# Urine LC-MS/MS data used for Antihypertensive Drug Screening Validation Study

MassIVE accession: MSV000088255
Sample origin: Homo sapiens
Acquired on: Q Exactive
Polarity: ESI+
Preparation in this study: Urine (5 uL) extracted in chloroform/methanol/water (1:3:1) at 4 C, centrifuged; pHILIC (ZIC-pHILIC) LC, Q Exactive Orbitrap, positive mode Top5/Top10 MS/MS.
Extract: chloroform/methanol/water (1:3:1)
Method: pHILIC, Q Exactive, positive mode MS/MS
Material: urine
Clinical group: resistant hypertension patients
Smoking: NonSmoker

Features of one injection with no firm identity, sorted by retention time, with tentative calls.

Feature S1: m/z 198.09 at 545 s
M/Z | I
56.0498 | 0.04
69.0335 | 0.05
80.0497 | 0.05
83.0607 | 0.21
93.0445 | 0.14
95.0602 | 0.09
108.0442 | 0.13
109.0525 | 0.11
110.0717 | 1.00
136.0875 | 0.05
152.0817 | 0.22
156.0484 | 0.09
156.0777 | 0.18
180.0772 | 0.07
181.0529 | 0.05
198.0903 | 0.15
By mass alone: 136.0875 C7H10N3+, 108.0442 C6H6NO+. Formula: undetermined. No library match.

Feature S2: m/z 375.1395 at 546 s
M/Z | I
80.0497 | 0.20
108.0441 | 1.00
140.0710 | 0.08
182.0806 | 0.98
By mass alone: 140.0710 C7H10NO2+, 108.0441 C6H6NO+, 80.0497 C5H6N+. Formula: undetermined. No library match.

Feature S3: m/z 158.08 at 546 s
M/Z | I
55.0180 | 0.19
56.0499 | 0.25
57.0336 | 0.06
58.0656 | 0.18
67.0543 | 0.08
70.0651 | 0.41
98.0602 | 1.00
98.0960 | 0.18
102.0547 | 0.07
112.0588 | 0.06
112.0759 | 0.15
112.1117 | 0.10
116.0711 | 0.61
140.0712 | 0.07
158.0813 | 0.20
By mass alone: 140.0712 C7H10NO2+, 116.0711 C5H10NO2+, 112.0759 C6H10NO+, 102.0547 C4H8NO2+, 98.0960 C6H12N+, 98.0602 C5H8NO+, 70.0651 C4H8N+, 67.0543 C5H7+, 58.0656 C3H8N+, 57.0336 C3H5O+, 56.0499 C3H6N+, 55.0180 C3H3O+. Commonly read as 70.0651 (proline immonium), though other structures fit. Formula: undetermined. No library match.

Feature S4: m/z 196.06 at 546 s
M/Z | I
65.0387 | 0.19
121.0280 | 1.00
By mass alone: 121.0280 C7H5O2+, 65.0387 C5H5+. Formula: undetermined. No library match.

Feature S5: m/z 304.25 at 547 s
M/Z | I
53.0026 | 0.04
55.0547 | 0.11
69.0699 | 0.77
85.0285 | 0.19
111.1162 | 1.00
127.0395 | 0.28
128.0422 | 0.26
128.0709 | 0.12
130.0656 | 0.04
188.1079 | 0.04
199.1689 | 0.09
By mass alone: 85.0285 C4H5O2+, 69.0699 C5H9+, 55.0547 C4H7+. Formula: undetermined. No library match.

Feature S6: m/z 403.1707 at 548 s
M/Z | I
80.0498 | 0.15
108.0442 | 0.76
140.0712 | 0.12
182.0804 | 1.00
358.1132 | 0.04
By mass alone: 108.0442 C6H6NO+, 80.0498 C5H6N+. Formula: undetermined. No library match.

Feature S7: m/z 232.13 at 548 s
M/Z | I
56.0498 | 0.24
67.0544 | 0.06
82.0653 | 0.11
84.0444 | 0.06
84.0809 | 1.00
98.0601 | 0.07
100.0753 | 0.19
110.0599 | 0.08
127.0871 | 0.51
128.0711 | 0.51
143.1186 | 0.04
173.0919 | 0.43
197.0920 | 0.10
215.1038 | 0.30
By mass alone: 173.0919 C7H13N2O3+, 128.0711 C6H10NO2+, 127.0871 C6H11N2O+, 110.0599 C6H8NO+, 100.0753 C5H10NO+, 98.0601 C5H8NO+, 84.0809 C5H10N+, 84.0444 C4H6NO+, 82.0653 C5H8N+, 67.0544 C5H7+, 56.0498 C3H6N+. Commonly read as 84.0809 (lysine or pipecolate immonium), though other structures fit. Formula: undetermined. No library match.

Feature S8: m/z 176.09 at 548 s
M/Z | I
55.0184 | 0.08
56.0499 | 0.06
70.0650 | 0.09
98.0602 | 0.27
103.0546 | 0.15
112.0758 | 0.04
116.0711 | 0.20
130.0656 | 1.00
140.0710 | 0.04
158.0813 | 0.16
By mass alone: 158.0813 C7H12NO3+, 98.0602 C5H8NO+, 70.0650 C4H8N+. Formula: undetermined. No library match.

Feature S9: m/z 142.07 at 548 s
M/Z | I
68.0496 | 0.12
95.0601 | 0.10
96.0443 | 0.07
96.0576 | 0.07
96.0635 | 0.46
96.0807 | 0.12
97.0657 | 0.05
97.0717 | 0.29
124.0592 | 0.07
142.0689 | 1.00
By mass alone: 96.0807 C6H10N+, 68.0496 C4H6N+. Formula: undetermined. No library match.

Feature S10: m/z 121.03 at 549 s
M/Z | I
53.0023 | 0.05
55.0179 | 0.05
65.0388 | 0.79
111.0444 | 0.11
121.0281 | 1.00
By mass alone: 65.0388 C5H5+, 55.0179 C3H3O+. Formula: undetermined. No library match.

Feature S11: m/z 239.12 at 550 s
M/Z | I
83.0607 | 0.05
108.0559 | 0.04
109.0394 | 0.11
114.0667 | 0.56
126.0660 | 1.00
By mass alone: 109.0394 C5H5N2O+, 83.0607 C4H7N2+. Formula: undetermined. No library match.

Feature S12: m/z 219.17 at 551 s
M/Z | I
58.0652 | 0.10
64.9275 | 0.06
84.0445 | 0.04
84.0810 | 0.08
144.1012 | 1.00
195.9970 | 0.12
By mass alone: 84.0810 C5H10N+, 58.0652 C3H8N+. Formula: undetermined. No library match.

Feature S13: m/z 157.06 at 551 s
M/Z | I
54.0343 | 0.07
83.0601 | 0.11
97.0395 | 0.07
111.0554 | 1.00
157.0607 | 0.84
By mass alone: 111.0554 C5H7N2O+, 97.0395 C4H5N2O+, 83.0601 C4H7N2+, 54.0343 C3H4N+. Formula: undetermined. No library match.

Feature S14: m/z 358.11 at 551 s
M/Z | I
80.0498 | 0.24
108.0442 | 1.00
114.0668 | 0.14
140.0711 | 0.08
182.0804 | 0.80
By mass alone: 140.0711 C7H10NO2+, 108.0442 C6H6NO+, 80.0498 C5H6N+. Formula: undetermined. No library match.

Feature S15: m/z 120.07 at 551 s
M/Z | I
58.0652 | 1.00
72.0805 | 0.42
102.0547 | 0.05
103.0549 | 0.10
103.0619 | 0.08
By mass alone: 72.0805 C4H10N+, 58.0652 C3H8N+. Formula: undetermined. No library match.

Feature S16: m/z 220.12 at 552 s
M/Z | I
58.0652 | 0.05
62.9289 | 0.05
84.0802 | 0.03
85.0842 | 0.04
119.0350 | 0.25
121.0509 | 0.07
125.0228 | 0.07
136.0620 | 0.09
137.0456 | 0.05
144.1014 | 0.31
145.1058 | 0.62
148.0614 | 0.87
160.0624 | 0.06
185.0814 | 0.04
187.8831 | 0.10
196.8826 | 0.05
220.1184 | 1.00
By mass alone: 148.0614 C6H6N5+, 137.0456 C5H5N4O+, 136.0620 C5H6N5+, 121.0509 C5H5N4+, 119.0350 C5H3N4+, 58.0652 C3H8N+. Formula: undetermined. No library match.

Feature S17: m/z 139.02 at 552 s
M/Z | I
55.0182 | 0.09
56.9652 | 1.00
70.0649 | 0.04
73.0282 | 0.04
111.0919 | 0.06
By mass alone: 55.0182 C3H3O+. Formula: undetermined. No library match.

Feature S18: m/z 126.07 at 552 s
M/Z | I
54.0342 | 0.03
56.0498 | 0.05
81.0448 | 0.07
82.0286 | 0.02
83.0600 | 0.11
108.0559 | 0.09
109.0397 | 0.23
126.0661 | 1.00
Formula: undetermined. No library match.

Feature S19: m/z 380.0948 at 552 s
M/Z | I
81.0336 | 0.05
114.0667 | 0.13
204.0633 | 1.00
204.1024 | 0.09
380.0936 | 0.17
By mass alone: 114.0667 C4H8N3O+, 81.0336 C5H5O+. Formula: undetermined. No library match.

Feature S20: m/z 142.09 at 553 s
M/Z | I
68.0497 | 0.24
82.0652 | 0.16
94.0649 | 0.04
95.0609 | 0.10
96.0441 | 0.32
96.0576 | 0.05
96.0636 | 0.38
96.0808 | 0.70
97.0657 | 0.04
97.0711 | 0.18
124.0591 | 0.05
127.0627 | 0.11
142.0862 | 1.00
Formula: undetermined. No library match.

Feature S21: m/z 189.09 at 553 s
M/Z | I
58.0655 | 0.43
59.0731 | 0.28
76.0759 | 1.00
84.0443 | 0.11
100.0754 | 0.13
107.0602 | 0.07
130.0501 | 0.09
By mass alone: 58.0655 C3H8N+. Formula: undetermined. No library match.

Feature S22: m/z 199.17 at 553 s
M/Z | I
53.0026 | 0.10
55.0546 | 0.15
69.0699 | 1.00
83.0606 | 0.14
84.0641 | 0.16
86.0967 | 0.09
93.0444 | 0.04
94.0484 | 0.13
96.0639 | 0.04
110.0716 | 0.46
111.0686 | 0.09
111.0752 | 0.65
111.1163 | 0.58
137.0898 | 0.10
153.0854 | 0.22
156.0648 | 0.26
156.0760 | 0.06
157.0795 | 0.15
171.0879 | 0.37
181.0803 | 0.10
By mass alone: 69.0699 C5H9+, 55.0546 C4H7+. Formula: undetermined. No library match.
